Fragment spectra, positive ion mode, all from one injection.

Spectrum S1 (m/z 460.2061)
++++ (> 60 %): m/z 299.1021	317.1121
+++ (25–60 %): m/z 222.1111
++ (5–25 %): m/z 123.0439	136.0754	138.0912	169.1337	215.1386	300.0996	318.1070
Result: Tentative composition C23H30N3O7+. A better scan would help confirm this. Observed at 3.4 min.
Assigned peaks: m/z 123.0439 C7H7O2+; m/z 136.0754 C8H10NO+; m/z 138.0912 C8H12NO+; m/z 169.1337 C9H17N2O+; m/z 215.1386 C10H19N2O3+; m/z 222.1111 C12H16NO3+; m/z 299.1021 C16H15N2O4+; m/z 300.0996 C20H14NO2+; m/z 317.1121 C16H17N2O5+; m/z 318.1070 C15H16N3O5+

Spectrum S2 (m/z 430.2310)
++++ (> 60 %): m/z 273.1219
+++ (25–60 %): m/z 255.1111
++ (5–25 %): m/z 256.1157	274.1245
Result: C23H32N3O5+; most likely C23H31N3O5 as [M+H]+. No structure assigned. Observed at 3.6 min.
Assigned peaks: m/z 255.1111 C15H15N2O2+; m/z 273.1219 C15H17N2O3+

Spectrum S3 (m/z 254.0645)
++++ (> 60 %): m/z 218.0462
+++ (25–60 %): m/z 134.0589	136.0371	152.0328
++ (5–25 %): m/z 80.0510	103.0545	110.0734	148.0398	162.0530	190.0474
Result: Composition C11H12NO6+; not identified further. Observed at 3.1 min.

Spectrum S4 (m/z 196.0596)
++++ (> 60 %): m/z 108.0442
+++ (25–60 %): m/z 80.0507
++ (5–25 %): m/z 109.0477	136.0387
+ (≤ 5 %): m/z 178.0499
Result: [M+H]+ of C9H9NO4, probably N-Acetyl Mesalazine, CC(=O)Nc1ccc(O)c(C(=O)O)c1. Likely class: Benzene and substituted derivatives. Observed at 2.9 min.
Assigned peaks: m/z 108.0442 C6H6NO+ (loss of C3H4O3); m/z 136.0387 C7H6NO2+ (loss of C2H4O2); m/z 178.0499 C9H8NO3+ (loss of H2O)
Structure candidates for C9H9NO4 [M+H]+, most likely first: N-Acetyl Mesalazine, CC(=O)Nc1ccc(O)c(C(=O)O)c1, p=84%; something else, p=16%

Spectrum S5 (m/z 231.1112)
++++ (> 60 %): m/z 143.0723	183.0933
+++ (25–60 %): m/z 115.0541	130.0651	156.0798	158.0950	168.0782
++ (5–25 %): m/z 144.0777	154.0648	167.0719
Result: [M+H]+ of C13H14N2O2, probably Tetrahydroharman-3-carboxylic acid, CC1NC(C(=O)O)Cc2c1[nH]c1ccccc21. Observed at 3.2 min.
Assigned peaks: m/z 115.0541 C9H7+; m/z 130.0651 C9H8N+ indolylmethyl (quinolinium); m/z 143.0723 C10H9N+•; m/z 154.0648 C11H8N+ (loss of C2H7NO2); m/z 156.0798 C11H10N+ (loss of C2H5NO2); m/z 158.0950 C11H12N+ (loss of C2H3NO2); m/z 167.0719 C12H9N+•
Structure candidates for C13H14N2O2 [M+H]+, most likely first: Tetrahydroharman-3-carboxylic acid, CC1NC(C(=O)O)Cc2c1[nH]c1ccccc21, p=72%; CC1NCC(C(=O)O)c2c1[nH]c1ccccc21, p=7%; something else, p=21%

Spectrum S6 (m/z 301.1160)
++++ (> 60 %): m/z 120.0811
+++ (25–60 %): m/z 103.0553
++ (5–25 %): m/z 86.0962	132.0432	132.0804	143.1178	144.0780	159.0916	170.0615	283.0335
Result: Tentative composition C16H17N2O4+. Observed at 3.3 min.
Assigned peaks: m/z 120.0811 C8H10N+; m/z 132.0432 C8H6NO+; m/z 132.0804 C9H10N+; m/z 159.0916 C10H11N2+

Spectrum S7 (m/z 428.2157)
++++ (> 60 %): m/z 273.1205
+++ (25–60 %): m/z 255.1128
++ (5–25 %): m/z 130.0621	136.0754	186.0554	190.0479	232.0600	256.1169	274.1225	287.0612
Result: Tentative composition C23H30N3O5+. Observed at 3.4 min.
Assigned peaks: m/z 136.0754 C8H10NO+; m/z 186.0554 C11H8NO2+; m/z 190.0479 C10H8NO3+; m/z 232.0600 C12H10NO4+; m/z 255.1128 C15H15N2O2+; m/z 273.1205 C15H17N2O3+

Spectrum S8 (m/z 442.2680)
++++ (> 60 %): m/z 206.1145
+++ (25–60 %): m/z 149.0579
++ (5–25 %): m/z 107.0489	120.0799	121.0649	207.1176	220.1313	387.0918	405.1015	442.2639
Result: C25H36N3O4+; most likely C25H35N3O4 as [M+H]+. No structure assigned. Observed at 3.7 min.

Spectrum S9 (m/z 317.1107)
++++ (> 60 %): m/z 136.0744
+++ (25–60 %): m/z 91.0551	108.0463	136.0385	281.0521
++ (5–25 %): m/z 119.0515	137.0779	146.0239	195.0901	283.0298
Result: Tentative composition C16H17N2O5+. Observed at 3.1 min.
Assigned peaks: m/z 91.0551 C7H7+; m/z 136.0385 C7H6NO2+; m/z 136.0744 C8H10NO+; m/z 195.0901 C13H11N2+

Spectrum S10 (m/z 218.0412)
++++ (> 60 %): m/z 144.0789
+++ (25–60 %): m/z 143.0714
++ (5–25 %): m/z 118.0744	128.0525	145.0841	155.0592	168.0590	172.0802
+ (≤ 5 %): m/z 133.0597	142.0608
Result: Composition C9H9NNaO4+; not identified further. Another ion of the same compound would help confirm this. Much of the strong signal is not assigned to this ion. Observed at 3.0 min.

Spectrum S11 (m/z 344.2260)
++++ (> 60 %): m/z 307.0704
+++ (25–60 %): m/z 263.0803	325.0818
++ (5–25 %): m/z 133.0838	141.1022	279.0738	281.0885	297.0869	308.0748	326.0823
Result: Tentative composition C14H34NO8+. A better scan would help confirm this. Much of the strong signal is not assigned to this ion. Observed at 3.0 min.

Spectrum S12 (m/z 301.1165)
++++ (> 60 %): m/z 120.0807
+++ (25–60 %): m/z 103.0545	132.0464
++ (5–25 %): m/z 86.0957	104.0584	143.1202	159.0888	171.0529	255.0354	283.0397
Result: C16H17N2O4+; most likely C16H16N2O4 as [M+H]+. No structure assigned. Observed at 3.3 min.
Assigned peaks: m/z 103.0545 C8H7+; m/z 120.0807 C8H10N+; m/z 171.0529 C7H9NO4+•

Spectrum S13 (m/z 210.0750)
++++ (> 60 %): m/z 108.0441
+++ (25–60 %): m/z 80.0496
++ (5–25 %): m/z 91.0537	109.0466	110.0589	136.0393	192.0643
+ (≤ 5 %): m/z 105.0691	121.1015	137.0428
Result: [M+H]+ of C10H11NO4; best candidate, uncertain: 2-hydroxy-5-(propanoylamino)benzoic acid, CCC(=O)Nc1ccc(O)c(C(=O)O)c1. Likely class: Benzene and substituted derivatives. Observed at 3.4 min.
Assigned peaks: m/z 80.0496 C5H6N+; m/z 91.0537 C7H7+; m/z 105.0691 C8H9+; m/z 108.0441 C6H6NO+; m/z 110.0589 C6H8NO+; m/z 136.0393 C7H6NO2+ (loss of C3H6O2); m/z 192.0643 C10H10NO3+ (loss of H2O)
Structure candidates for C10H11NO4 [M+H]+, most likely first: 2-hydroxy-5-(propanoylamino)benzoic acid, CCC(=O)Nc1ccc(O)c(C(=O)O)c1, p=59%; something else, p=41%

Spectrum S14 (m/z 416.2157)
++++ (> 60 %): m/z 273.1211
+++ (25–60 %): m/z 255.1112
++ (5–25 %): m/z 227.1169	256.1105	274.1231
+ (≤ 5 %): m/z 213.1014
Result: Tentative composition C22H30N3O5+. Observed at 3.6 min.
Assigned peaks: m/z 213.1014 C13H13N2O+; m/z 227.1169 C14H15N2O+; m/z 255.1112 C15H15N2O2+; m/z 256.1105 C19H14N+; m/z 273.1211 C15H17N2O3+

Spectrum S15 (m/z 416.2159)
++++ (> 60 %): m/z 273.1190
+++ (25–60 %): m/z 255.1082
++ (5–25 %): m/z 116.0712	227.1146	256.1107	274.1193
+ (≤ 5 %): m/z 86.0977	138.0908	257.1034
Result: Tentative composition C22H30N3O5+. Much of the strong signal is not assigned to this ion. Observed at 3.4 min.

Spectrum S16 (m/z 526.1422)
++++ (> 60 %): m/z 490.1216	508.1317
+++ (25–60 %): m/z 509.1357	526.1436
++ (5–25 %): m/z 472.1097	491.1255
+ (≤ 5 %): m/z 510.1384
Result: Precursor loses H2O to 508.1317, 2 H2O to 490.1216. No confident formula. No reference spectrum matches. Observed at 3.7 min.

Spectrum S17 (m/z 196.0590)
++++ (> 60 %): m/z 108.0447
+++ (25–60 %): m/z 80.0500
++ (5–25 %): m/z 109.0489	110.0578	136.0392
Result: [M+H]+ of C9H9NO4, probably N-Acetyl Mesalazine, CC(=O)Nc1ccc(O)c(C(=O)O)c1. Likely class: Benzene and substituted derivatives. Observed at 2.6 min.
Assigned peaks: m/z 80.0500 C5H6N+; m/z 108.0447 C6H6NO+ (loss of C3H4O3); m/z 136.0392 C7H6NO2+ (loss of C2H4O2)
Structure candidates for C9H9NO4 [M+H]+, most likely first: N-Acetyl Mesalazine, CC(=O)Nc1ccc(O)c(C(=O)O)c1, p=83%; something else, p=17%

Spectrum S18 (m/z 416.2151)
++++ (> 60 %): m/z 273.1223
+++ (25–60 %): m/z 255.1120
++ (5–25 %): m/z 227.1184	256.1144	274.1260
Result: Tentative composition C22H30N3O5+. Observed at 3.7 min.
Assigned peaks: m/z 227.1184 C14H15N2O+; m/z 255.1120 C15H15N2O2+; m/z 273.1223 C15H17N2O3+

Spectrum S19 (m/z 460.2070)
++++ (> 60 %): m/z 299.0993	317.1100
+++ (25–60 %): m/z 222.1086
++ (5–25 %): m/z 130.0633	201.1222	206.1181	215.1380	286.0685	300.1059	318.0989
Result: Tentative composition C23H30N3O7+. A better scan would help confirm this. Observed at 3.4 min.
Assigned peaks: m/z 201.1222 C9H17N2O3+; m/z 206.1181 C12H16NO2+; m/z 215.1380 C10H19N2O3+; m/z 222.1086 C7H16N3O5+; m/z 286.0685 C15H12NO5+; m/z 300.1059 C13H18NO7+; m/z 317.1100 C16H17N2O5+

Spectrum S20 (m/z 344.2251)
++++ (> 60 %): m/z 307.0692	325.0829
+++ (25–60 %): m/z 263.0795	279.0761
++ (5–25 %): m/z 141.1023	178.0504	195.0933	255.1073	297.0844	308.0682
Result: Tentative composition C14H34NO8+. A better scan would help confirm this. Much of the strong signal is not assigned to this ion. Observed at 3.0 min.

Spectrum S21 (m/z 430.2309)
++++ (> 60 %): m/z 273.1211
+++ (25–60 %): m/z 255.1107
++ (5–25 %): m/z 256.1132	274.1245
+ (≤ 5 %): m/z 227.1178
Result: C23H32N3O5+; most likely C23H31N3O5 as [M+H]+. No structure assigned. Observed at 3.6 min.
Assigned peaks: m/z 227.1178 C14H15N2O+; m/z 255.1107 C15H15N2O2+; m/z 273.1211 C15H17N2O3+

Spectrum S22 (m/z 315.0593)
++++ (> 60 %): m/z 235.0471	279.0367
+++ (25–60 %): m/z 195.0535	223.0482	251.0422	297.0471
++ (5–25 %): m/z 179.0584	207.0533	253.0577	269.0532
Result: C15H11N2O6+; most likely C15H10N2O6 as [M+H]+. No structure assigned. Observed at 2.8 min.
Assigned peaks: m/z 179.0584 C12H7N2+; m/z 195.0535 C12H7N2O+; m/z 207.0533 C13H7N2O+; m/z 223.0482 C13H7N2O2+ (loss of C2H4O4); m/z 235.0471 C11H9NO5+•; m/z 269.0532 C14H9N2O4+ (loss of CH2O2); m/z 297.0471 C15H9N2O5+ (loss of H2O)

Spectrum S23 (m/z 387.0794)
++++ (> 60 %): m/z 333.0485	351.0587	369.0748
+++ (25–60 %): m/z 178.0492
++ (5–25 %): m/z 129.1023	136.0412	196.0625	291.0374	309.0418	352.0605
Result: C18H15N2O8+; most likely C18H14N2O8 as [M+H]+. No structure assigned. A better scan would help confirm this. Observed at 2.8 min.
Assigned peaks: m/z 178.0492 C9H8NO3+; m/z 196.0625 C12H8N2O+•; m/z 351.0587 C18H11N2O6+ (loss of 2 H2O)

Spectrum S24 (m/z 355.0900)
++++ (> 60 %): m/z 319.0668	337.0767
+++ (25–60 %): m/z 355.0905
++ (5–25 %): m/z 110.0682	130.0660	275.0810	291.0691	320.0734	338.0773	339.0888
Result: Tentative composition C18H15N2O6+. A better scan would help confirm this. Observed at 3.5 min.

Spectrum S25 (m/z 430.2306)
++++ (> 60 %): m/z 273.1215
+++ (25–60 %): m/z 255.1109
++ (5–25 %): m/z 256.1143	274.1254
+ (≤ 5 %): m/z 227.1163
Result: C23H32N3O5+; most likely C23H31N3O5 as [M+H]+. No structure assigned. Observed at 3.7 min.
Assigned peaks: m/z 227.1163 C14H15N2O+; m/z 255.1109 C15H15N2O2+; m/z 273.1215 C15H17N2O3+

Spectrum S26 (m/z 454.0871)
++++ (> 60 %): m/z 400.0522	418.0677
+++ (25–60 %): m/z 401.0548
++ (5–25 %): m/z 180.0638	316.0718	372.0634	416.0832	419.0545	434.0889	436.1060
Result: Precursor loses 2 H2O to 418.0677. No confident formula. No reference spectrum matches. Observed at 3.7 min.

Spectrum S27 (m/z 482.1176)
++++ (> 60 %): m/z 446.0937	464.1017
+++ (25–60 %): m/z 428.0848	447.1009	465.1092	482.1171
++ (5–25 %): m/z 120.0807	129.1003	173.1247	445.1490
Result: Precursor loses 3 H2O to 428.0848. Small ions: 120.0807 C8H10N+. Often a marker: 120.0807 (phenylalanine immonium); isomers are possible. No confident formula. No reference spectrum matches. Observed at 3.5 min.

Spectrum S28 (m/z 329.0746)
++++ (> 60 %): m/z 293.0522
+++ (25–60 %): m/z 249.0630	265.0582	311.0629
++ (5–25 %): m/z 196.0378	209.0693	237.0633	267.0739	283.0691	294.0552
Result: C16H13N2O6+; most likely C16H12N2O6 as [M+H]+. No structure assigned. Observed at 2.7 min.
Assigned peaks: m/z 209.0693 C13H9N2O+; m/z 237.0633 C14H9N2O2+ (loss of C2H4O4); m/z 265.0582 C15H9N2O3+ (loss of CH2O2 + H2O); m/z 267.0739 C15H11N2O3+ (loss of CH2O3); m/z 283.0691 C15H11N2O4+ (loss of CH2O2); m/z 311.0629 C16H11N2O5+ (loss of H2O)
Structure candidates for C16H12N2O6 [M+H]+, most likely first: Actinocin, Cc1c2oc3c(C)ccc(C(=O)O)c3nc-2c(C(=O)O)c(N)c1=O, p=11%; something else, p=89%

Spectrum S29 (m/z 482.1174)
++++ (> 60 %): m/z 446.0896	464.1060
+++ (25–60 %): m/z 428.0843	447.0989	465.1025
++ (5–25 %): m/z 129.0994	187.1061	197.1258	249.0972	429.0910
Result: Precursor loses H2O to 464.1060, 3 H2O to 428.0843. No confident formula. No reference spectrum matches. Observed at 3.6 min.

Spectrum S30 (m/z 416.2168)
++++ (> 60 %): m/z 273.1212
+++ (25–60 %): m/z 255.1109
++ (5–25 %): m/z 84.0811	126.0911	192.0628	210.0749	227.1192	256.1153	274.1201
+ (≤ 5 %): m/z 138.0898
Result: Tentative composition C22H30N3O5+. Observed at 3.4 min.
Assigned peaks: m/z 84.0811 C5H10N+; m/z 126.0911 C7H12NO+; m/z 138.0898 C8H12NO+; m/z 210.0749 C10H12NO4+; m/z 255.1109 C15H15N2O2+; m/z 273.1212 C15H17N2O3+; m/z 274.1201 C19H16NO+

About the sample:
Acquired on: Orbitrap Fusion
Sample metadata: run type: blank
Title: UC Severity Multiomics MSV000082094
MassIVE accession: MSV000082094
